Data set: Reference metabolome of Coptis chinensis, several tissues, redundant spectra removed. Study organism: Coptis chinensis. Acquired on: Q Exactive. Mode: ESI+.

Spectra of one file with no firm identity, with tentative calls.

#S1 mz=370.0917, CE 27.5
# +++ (50-100%)
206.045 [C10H8NO4+]
# ++ (15-50%)
137.060 [C8H9O2+],177.018 [C9H5O4+],234.039 [C11H8NO5+],294.076 [C17H12NO4+ (loss of C2H4O3)],324.086 [C18H14NO5+ (loss of CH2O2)],370.090 [precursor]
# + (0-15%)
111.045,138.063,176.071 [C10H10NO2+],178.022,179.023,190.050 [C10H8NO3+],204.065 [C11H10NO3+],232.060,266.081 [C16H12NO3+],278.183,307.084,310.106,340.107,342.134,352.219
Annotation: Likely formula C19H15NO7 ([M+H]+, ion C19H16NO7+).

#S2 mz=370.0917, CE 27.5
# +++ (50-100%)
206.045 [C10H8NO4+]
# ++ (15-50%)
137.060 [C8H9O2+],177.018 [C9H5O4+],234.039 [C11H8NO5+],294.076 [C17H12NO4+ (loss of C2H4O3)],324.086 [C18H14NO5+ (loss of CH2O2)],370.090 [precursor]
# + (0-15%)
111.045,138.063,176.071 [C10H10NO2+],178.022,179.023,190.050 [C10H8NO3+],204.065 [C11H10NO3+],232.060,266.081 [C16H12NO3+],278.183,307.084,310.106,340.107,342.134,352.219
Annotation: Likely formula C19H15NO7 ([M+H]+, ion C19H16NO7+).

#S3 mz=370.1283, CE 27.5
# +++ (50-100%)
342.134 [C19H20NO5+ (loss of CO)],370.130 [precursor]
# ++ (15-50%)
190.086 [C11H12NO2+],322.061,326.102 [C18H16NO5+ (loss of C2H4O)],337.085,352.116
# + (0-15%)
93.070 [C7H9+],95.086 [C7H11+],140.179,154.122,183.157,205.108,206.118 [C12H16NO2+],267.100,310.107 [C18H16NO4+ (loss of C2H4O2)],312.088 [C17H14NO5+ (loss of C3H6O)],324.121,324.277,327.111,342.096,352.074
Annotation: Best ion formula, uncertain: C20H20NO6+.
